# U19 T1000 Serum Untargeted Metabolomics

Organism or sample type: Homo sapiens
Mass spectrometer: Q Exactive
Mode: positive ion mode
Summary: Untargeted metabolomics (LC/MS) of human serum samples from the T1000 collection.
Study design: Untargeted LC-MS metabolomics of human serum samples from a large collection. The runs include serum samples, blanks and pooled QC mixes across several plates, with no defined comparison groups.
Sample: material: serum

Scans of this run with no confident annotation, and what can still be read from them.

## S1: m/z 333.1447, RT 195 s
309.9301:4 301.1186:31[C16H17N2O4+] 294.2923:3 284.1111:12 283.1078:56[C16H15N2O3+] 255.1130:12[C15H15N2O2+] 242.1003:9 241.0975:44[C14H13N2O2+] 240.2932:3 240.0892:6 229.0977:8[C13H13N2O2+] 229.0037:3 226.0737:8 167.0026:3 150.0633:23 149.0600:100[C9H9O2+] 143.9661:3 135.0032:3 129.9684:3 128.9538:10 119.0181:3 111.0805:4 105.0336:10[C7H5O+] 101.0596:3 99.0444:3 90.9768:10 88.9998:3 63.8983:3
Annotation: Ion C17H21N2O5+, likely [M+H]+ of C17H20N2O5; structure open. This scan alone may not settle the call. (p = 0.89)

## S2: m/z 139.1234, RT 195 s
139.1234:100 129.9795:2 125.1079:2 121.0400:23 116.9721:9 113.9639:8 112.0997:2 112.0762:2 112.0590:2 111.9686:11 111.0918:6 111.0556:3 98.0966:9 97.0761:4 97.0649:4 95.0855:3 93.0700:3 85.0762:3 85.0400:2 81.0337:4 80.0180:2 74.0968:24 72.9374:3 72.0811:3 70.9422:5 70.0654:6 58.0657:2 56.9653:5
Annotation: Ion formula probably C8H15N2+. This spectrum alone may not be enough to confirm it.

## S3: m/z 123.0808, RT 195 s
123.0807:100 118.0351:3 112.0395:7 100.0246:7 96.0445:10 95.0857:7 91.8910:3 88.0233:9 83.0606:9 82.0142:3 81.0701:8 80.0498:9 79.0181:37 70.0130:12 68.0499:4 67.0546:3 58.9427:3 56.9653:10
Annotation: Ion C8H11O+, likely [M+H]+ of C8H10O; structure open.

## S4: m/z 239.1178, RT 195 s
239.1180:100[C15H15N2O+ precursor] 235.8305:4 211.1235:5[C14H15N2+] 200.0683:5 198.0920:9[C13H12NO+] 196.0758:5[C13H10NO+] 195.1228:10 181.0861:5 181.0500:13 163.0755:7 160.0760:7[C10H10NO+] 147.0685:30[C9H9NO+•] 146.0604:50[C9H8NO+] 137.0603:7 133.0864:9 123.0806:12[C8H11O+] 123.0442:6 121.1013:5 118.0653:8[C8H8N+] 109.0651:9[C7H9O+] 100.1122:12 89.0598:26 84.9599:6 83.1085:5 80.0497:6[C5H6N+] 73.0287:7 60.0813:9 58.0657:8[C3H8N+]
Annotation: Ion C15H15N2O+, likely [M+H]+ of C15H14N2O; structure open. This scan alone may not settle the call. (p = 0.74)

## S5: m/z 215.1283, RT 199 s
215.1279:40[C11H19O4+ precursor] 199.1334:11 198.1494:12 197.1182:13[C11H17O3+] 181.1228:27 169.1705:9 163.1118:16 161.0960:13[C11H13O+] 151.1121:20[C10H15O+] 143.1543:8 133.1015:58[C10H13+] 123.0807:15[C8H11O+] 121.1015:13[C9H13+] 119.0859:9[C9H11+] 109.1017:9[C8H13+] 107.0858:15[C8H11+] 100.1123:21 99.0442:8[C5H7O2+] 97.0650:43[C6H9O+] 95.0856:14[C7H11+] 93.0701:14[C7H9+] 90.9767:10 85.0652:8[C5H9O+] 81.0701:9[C6H9+] 80.9481:100 72.0811:16 71.0495:14[C4H7O+] 67.0546:9[C5H7+]
Annotation: Ion formula probably C11H19O4+. (p = 0.56)

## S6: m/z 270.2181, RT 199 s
228.2159:3 227.2117:25[C13H27N2O+] 211.1891:16 210.1857:100[C13H24NO+] 193.9224:2 192.1391:4 174.9012:2 153.0912:2 144.8907:2 135.8600:2 135.0033:7 130.0503:3 128.9913:2 126.1278:3 123.0807:3 123.0443:3 109.1016:2 107.0856:3 95.0857:5[C7H11+] 93.0700:2 83.0857:4 81.0701:4[C6H9+] 79.9034:2
Annotation: Ion C14H28N3O2+, likely [M+H]+ of C14H27N3O2; structure open. (p = 0.89)

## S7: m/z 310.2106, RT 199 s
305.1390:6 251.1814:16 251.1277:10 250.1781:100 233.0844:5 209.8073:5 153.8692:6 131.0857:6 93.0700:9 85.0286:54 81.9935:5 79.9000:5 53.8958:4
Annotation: Fragments with one fitting formula: 93.0700 C7H9+, 85.0286 C4H5O2+. No confident formula. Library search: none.

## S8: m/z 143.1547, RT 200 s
143.1547:15[C8H19N2+ precursor] 126.1282:3 125.9868:2 121.9665:22 120.9813:3 120.0239:3 115.1232:2 115.1188:8 114.9676:2 114.1155:100 113.1075:5[C6H13N2+] 103.9558:6 102.9704:10 101.1157:3 101.0711:2 100.1122:68[C6H14N+] 98.0966:5[C6H12N+] 98.0602:5 86.0966:2 85.0762:10[C4H9N2+] 84.9599:86 73.0845:1 72.0812:22[C4H10N+] 70.0656:1 62.9295:3 58.0658:2 56.9654:1 55.0548:2
Annotation: Ion C8H19N2+, likely [M+H]+ of C8H18N2; structure open. (p = 0.75)

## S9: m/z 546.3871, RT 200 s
511.9902:6 472.5055:6 318.8055:7 291.6843:6 205.1438:9[C10H21O4+] 191.1284:9[C9H19O4+] 186.7841:5 177.1126:6[C8H17O4+] 161.1176:6[C8H17O3+] 147.1021:33[C7H15O3+] 133.0862:34[C6H13O3+] 103.0755:35[C5H11O2+] 101.0600:7[C5H9O2+] 99.1292:5 90.0632:8 89.0599:100[C4H9O2+] 87.0443:11[C4H7O2+] 69.0941:5 59.0497:56[C3H7O+] 58.9880:4
Annotation: Ion formula probably C25H56NO11+. (p = 0.61).
Ranked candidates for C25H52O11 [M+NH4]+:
- CCCCOCCOCCOCCOCCOCCOCCOCCOCCOCCOCCOC: 0.24
- other: 0.76

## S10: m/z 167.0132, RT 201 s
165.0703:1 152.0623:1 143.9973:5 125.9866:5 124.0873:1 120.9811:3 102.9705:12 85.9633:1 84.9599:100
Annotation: Likely inorganic or metal-containing ion. (p = 0.80)

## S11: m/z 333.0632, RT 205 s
333.0632:100[C12H14N4NaO4S+ precursor] 258.0167:1 184.8875:1 150.0632:3 149.0601:23[C9H9O2+] 129.0909:1 128.9537:2 105.0337:2[C7H5O+] 91.8906:1 90.9768:2
Annotation: Tentatively Sulfadimethoxine, COc1cc(NS(=O)(=O)c2ccc(N)cc2)nc(OC)n1 (C12H14N4O4S, [M+Na]+). Another ion of the same compound would help confirm this. (p = 0.66)

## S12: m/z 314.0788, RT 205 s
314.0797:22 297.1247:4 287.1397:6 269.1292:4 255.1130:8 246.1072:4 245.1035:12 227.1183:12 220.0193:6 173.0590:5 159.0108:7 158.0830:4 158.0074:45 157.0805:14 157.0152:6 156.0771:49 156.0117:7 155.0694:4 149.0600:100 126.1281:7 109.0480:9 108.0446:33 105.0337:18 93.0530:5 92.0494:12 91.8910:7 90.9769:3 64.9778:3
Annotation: Fragments with one fitting formula: 156.0771 C6H10N3O2+, 108.0446 C6H6NO+, 92.0494 C6H6N+. No confident formula. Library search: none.

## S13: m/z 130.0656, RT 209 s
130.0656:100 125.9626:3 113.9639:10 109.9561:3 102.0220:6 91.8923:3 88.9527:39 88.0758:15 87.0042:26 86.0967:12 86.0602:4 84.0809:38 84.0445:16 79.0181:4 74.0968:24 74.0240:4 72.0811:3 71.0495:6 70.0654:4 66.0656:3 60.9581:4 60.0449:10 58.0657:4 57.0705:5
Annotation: Ion formula probably C9H8N+. May be an in-source fragment.

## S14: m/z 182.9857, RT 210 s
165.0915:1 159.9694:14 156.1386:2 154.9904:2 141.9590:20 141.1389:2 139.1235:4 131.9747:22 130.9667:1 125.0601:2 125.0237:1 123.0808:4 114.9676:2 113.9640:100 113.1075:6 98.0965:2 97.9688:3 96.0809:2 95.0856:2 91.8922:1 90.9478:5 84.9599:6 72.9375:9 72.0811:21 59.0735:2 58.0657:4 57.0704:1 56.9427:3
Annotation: Likely inorganic or metal-containing ion. (p = 0.80)

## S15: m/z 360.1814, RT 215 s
305.6848:7 291.1856:6 288.2711:6 286.2416:7 266.0574:6 263.1617:7 239.9910:7 209.8080:6 164.0786:14 163.1119:6[C11H15O+] 163.0755:100[C10H11O2+] 141.8321:7 117.0958:6 105.0336:30[C7H5O+] 90.9767:10 58.0147:5
Annotation: Ion C20H26NO5+, likely [M+NH4]+ of C20H22O5; structure open. This scan alone may not settle the call. (p = 0.84).
Ranked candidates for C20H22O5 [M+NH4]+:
- Di(propylene glycol) dibenzoate, CC(COCC(C)OC(=O)c1ccccc1)OC(=O)c1ccccc1: 0.25
- 2-(2-benzoyloxypropoxy)propyl benzoate, CC(COC(=O)c1ccccc1)OCC(C)OC(=O)c1ccccc1: 0.11
- 3-(3-benzoyloxypropoxy)propyl benzoate, O=C(OCCCOCCCOC(=O)c1ccccc1)c1ccccc1: 0.08
- 2-(1-benzoyloxypropan-2-yloxy)propyl benzoate, CC(COC(=O)c1ccccc1)OC(C)COC(=O)c1ccccc1: 0.04
- other: 0.52
